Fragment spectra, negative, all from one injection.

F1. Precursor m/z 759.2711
# intense
156.0063 [C6H4O5-•]; 174.0167 [C6H6O6-•]
# moderate
57.0344 [C3H5O-]; 59.0138 [C2H3O2-]; 99.0450 [C5H7O2-]; 113.9958 [C4H2O4-•]
# faint
71.0138 [C3H3O2-]; 73.0294 [C3H5O2-]; 83.0138 [C4H3O2-]; 99.0085 [C4H3O3-]; 101.0244 [C4H5O3-]; 111.0088 [C5H3O3-]; 115.0038 [C4H3O4-]; 125.0245 [C6H5O3-]; 139.0399 [C7H7O3-]; 157.0097; 175.0232; 509.2381; 511.2169; 553.2282; 759.2689 [C34H47O19- precursor]
Annotation?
Ion formula probably C34H47O19-. Confidence 0.61. Energy setting: 27.5.

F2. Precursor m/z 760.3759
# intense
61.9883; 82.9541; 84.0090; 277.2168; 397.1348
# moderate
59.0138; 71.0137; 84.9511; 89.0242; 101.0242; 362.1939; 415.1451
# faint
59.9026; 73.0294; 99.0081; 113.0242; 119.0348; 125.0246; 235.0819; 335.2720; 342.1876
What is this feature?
Small ions: 125.0246 C6H5O3-, 113.0242 C5H5O3-, 101.0242 C4H5O3-, 89.0242 C3H5O3-, 84.0090 C3H2NO2-, 73.0294 C3H5O2-, 71.0137 C3H3O2-, 59.0138 C2H3O2-. Often a marker: 89.0242 (lactate); isomers are possible. Energy setting: 27.5.

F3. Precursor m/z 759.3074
# intense
371.0978
# moderate
59.0137 [C2H3O2-]; 121.0295 [C7H5O2-]; 249.0613 [C9H13O8-]
# faint
71.0138 [C3H3O2-]; 75.0087 [C2H3O3-]; 85.0294 [C4H5O2-]; 99.0088 [C4H3O3-]; 113.0244 [C5H5O3-]; 133.0140 [C4H5O5-]; 138.0560; 163.0395 [C9H7O3-]; 372.1014
Annotation?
Ion formula probably C35H51O18-. Confidence 0.81. Energy setting: 27.5.

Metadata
Species named by the depositors: Ficus carica
Instrument: Q Exactive
Dataset: Reference metabolome of Ficus carica, several tissues, redundant spectra removed
